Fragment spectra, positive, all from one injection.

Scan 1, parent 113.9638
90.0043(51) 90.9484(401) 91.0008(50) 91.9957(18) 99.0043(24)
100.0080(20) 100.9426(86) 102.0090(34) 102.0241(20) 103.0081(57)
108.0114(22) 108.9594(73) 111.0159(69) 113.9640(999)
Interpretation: Likely inorganic or metal-containing ion. tR 884 s.

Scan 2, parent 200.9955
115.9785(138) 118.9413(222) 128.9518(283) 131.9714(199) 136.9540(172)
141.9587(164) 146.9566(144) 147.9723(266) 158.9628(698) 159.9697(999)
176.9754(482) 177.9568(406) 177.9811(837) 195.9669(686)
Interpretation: Likely inorganic or metal-containing ion. tR 893 s.

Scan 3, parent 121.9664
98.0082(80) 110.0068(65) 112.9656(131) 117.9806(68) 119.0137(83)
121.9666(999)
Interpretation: Likely inorganic or metal-containing ion. This scan alone may not settle the call. tR 879 s.

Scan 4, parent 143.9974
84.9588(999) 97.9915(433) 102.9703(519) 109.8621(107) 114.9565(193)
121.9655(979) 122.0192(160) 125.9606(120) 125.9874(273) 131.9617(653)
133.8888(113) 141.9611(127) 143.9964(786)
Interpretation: Likely inorganic or metal-containing ion. tR 889 s.

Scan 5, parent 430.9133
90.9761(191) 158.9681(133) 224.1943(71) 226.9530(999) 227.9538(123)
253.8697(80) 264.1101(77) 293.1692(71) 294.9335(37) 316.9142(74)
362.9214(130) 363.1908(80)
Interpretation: Likely inorganic or metal-containing ion. tR 875 s.

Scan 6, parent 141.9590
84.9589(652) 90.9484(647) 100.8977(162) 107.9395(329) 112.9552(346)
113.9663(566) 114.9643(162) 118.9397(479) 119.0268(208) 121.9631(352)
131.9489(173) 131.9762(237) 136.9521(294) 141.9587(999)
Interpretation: Likely inorganic or metal-containing ion. This scan alone may not settle the call. tR 886 s.

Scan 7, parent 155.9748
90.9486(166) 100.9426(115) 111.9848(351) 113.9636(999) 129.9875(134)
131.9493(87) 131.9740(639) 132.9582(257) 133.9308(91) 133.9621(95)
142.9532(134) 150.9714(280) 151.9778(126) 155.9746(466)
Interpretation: Likely inorganic or metal-containing ion. tR 894 s.

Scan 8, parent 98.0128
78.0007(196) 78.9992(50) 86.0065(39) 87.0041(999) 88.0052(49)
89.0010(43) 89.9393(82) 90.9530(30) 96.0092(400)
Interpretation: Tentative composition C2H3F2O2+. The selected precursor is its M+1 isotope peak. tR 899 s.

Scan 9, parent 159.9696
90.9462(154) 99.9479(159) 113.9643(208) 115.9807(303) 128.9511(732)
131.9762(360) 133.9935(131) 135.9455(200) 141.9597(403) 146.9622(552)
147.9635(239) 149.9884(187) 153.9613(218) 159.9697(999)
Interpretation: Likely inorganic or metal-containing ion. This scan alone may not settle the call. tR 892 s.

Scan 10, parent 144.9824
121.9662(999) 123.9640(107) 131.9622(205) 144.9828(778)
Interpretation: Likely inorganic or metal-containing ion. tR 877 s.

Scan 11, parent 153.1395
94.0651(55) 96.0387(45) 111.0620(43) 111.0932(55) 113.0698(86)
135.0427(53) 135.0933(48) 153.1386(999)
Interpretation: Tentative composition C9H17N2+. This scan alone may not settle the call. tR 875 s.

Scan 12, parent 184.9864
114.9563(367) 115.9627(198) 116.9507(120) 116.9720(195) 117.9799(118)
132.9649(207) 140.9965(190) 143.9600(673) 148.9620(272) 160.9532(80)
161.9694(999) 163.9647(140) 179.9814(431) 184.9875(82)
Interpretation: Likely inorganic or metal-containing ion. tR 881 s.

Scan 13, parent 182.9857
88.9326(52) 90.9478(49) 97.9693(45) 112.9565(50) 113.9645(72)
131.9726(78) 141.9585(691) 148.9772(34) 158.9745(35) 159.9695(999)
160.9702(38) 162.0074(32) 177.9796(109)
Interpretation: Likely inorganic or metal-containing ion. tR 893 s.

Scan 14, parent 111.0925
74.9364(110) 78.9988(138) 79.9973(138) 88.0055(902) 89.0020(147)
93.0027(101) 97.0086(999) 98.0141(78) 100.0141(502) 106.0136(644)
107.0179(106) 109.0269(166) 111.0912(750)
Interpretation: Tentative composition C6H11N2+. This scan alone may not settle the call. Some main peaks are unassigned, so the spectrum may be mixed. tR 878 s.

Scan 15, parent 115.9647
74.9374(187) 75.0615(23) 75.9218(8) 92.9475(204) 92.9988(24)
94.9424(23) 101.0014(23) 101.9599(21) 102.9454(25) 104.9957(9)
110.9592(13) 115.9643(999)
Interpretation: Likely inorganic or metal-containing ion. tR 880 s.

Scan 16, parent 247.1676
107.0613(38) 124.0869(999)(C6H10N3+) 148.0851(107) 149.0841(65) 160.9865(42)
165.1146(180) 166.1209(31) 177.1062(69) 205.9958(52) 206.1414(162)
206.1634(69) 247.1678(441)(precursor)
Interpretation: Ion formula C12H19N6+; adduct and structure open. This scan alone may not settle the call. tR 878 s.

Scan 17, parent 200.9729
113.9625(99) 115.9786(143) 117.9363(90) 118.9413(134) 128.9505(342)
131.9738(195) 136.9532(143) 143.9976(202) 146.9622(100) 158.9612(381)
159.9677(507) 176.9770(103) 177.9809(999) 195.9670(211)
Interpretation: Tentative composition C9H3ClNaO2+. This scan alone may not settle the call. tR 891 s.

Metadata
Source: Citrus medica
Mass spectrometer: maXis 4G
Run details: strain: Citron; material: leaf; extract: ethanol
Data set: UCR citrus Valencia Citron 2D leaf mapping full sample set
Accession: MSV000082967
